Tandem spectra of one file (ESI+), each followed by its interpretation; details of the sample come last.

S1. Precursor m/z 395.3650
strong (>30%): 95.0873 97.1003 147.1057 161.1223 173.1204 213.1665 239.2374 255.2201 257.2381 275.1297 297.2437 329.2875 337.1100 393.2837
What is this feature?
Ion formula probably C29H47+. This scan alone may not settle the call. Much of the strong signal is not assigned to this ion. Retention 7.9 min.

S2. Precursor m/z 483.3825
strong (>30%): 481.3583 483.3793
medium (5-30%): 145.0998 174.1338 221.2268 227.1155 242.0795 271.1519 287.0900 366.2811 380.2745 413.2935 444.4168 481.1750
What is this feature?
Ion formula probably C30H52NaO3+. Another ion of the same compound would help confirm this. Much of the strong signal is not assigned to this ion. Retention 7.9 min.

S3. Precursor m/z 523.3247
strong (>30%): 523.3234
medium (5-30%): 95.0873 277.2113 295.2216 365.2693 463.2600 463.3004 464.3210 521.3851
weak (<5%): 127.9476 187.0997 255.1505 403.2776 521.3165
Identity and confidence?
By mass alone: 95.0873 C7H11+. No confident formula. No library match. Retention 7.9 min.

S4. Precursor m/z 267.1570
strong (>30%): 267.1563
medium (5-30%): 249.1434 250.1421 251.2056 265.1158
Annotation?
The ion is C15H23O4+. This scan alone may not settle the call. Retention 7.9 min.

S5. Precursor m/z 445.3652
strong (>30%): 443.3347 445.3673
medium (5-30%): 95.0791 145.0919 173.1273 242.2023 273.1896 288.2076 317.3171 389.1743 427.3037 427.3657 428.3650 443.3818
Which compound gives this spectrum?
Ion formula probably C29H49O3+. This scan alone may not settle the call. Retention 7.9 min.

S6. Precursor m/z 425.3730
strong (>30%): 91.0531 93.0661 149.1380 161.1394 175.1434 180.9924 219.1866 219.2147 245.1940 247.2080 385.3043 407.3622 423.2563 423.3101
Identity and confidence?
Ion formula probably C30H49O+. This scan alone may not settle the call. Much of the strong signal is not assigned to this ion. Retention 7.9 min.

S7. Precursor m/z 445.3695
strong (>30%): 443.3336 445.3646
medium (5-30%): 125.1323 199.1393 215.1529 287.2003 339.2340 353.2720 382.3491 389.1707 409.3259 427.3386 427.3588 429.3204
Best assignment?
Ion formula probably C29H49O3+. This scan alone may not settle the call. Retention 8.0 min.

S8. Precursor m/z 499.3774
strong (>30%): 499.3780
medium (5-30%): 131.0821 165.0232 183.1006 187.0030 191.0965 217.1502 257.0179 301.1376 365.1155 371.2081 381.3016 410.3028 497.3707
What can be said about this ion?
Ion formula probably C32H51O4+. This spectrum alone may not be enough to confirm it. Retention 8.0 min.

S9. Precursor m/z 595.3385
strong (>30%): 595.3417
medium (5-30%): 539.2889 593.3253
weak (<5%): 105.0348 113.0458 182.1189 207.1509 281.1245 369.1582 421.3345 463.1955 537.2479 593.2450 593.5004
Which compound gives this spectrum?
Ion formula probably C30H52NaO10+. Another ion of the same compound would help confirm this. Retention 8.0 min.

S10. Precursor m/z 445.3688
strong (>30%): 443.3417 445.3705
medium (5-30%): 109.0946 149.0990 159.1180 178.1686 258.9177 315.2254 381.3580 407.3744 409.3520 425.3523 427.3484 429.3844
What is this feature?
Ion formula probably C29H49O3+. This scan alone may not settle the call. Retention 8.0 min.

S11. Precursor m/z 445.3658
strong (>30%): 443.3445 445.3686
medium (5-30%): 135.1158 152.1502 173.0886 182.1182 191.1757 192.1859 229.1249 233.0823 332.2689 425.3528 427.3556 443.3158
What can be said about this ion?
Ion formula probably C29H49O3+. This scan alone may not settle the call. Retention 8.0 min.

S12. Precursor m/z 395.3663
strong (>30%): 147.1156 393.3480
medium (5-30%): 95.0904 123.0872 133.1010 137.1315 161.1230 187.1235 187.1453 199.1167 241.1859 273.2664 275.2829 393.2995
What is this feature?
No confident formula. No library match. Retention 8.0 min.

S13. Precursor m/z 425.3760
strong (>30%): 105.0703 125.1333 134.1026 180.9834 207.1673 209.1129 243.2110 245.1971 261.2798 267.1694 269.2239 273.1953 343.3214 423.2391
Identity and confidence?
Ion formula probably C30H49O+. This scan alone may not settle the call. Much of the strong signal is not assigned to this ion. Retention 8.0 min.

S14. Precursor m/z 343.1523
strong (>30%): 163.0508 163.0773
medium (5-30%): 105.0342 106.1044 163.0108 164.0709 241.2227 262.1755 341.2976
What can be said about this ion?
The ion is C20H23O5+. This scan alone may not settle the call. Much of the strong signal is not assigned to this ion. Retention 8.1 min.

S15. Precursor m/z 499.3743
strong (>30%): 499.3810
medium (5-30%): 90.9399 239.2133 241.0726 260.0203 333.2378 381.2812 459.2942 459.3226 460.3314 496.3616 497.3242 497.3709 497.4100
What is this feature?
Ion formula probably C30H52NaO4+. Another ion of the same compound would help confirm this. Retention 8.1 min.

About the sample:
Organism or sample type: Homo sapiens
Mass spectrometer: maXis
Preparation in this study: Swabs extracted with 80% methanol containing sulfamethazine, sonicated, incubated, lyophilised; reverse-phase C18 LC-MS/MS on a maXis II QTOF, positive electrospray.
Clinical group: deceased
Method: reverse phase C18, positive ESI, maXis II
Treatment: decomposition of donor body outdoors
Extract: 80% methanol
Material: skin swab
Data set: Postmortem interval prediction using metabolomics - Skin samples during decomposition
